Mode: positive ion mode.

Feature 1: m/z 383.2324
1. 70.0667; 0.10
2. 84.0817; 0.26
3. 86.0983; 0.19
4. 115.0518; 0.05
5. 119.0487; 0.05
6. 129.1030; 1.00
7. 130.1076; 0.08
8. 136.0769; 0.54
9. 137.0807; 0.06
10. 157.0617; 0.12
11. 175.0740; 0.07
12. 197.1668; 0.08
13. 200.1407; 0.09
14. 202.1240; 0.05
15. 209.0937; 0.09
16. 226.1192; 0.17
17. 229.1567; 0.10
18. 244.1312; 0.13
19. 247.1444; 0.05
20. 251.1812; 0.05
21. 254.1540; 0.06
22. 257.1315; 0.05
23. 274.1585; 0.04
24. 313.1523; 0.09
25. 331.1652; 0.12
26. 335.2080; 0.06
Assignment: Small ions: 136.0769 C8H10NO+, 129.1030 C6H13N2O+, 84.0817 C5H10N+. tR 236 s.

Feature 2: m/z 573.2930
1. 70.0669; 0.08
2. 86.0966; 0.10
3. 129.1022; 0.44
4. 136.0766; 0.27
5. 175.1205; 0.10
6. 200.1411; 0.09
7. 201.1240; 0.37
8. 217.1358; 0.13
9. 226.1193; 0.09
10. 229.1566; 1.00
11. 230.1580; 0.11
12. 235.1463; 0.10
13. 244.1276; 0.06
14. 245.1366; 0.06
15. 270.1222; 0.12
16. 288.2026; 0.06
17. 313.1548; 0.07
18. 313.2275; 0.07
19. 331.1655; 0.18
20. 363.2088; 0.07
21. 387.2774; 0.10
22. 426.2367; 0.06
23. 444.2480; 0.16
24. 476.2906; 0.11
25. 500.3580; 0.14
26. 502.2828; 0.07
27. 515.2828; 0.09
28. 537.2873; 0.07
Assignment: Small ions: 136.0766 C8H10NO+, 86.0966 C5H12N+. tR 237 s.

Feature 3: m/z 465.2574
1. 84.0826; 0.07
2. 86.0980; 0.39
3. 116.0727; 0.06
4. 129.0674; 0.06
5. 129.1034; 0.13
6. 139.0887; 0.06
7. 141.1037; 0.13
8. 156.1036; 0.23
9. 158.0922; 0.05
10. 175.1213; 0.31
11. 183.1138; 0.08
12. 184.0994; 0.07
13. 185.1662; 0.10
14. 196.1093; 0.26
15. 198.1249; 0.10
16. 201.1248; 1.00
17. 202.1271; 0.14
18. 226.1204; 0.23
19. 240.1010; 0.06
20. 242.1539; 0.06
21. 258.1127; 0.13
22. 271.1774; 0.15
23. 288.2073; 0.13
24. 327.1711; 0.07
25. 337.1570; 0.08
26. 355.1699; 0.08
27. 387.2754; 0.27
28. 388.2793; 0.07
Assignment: Small ions: 158.0922 C6H12N3O2+, 129.1034 C6H13N2O+. tR 239 s.

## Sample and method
Source given for the study: food fermentation metagenome
Acquired on: maXis
Preparation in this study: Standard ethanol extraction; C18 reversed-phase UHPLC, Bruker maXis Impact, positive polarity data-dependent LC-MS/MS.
Material: Yogurt_fruit_variety_whole_milk
Food description: strawberry greek yogurt
Method: maXis Impact, C18 RP-UHPLC, positive mode LC-MS/MS
Dose: 12 uL injection
Extract: ethanol
Study: GFOP - Food - Plate4 fermented
Repository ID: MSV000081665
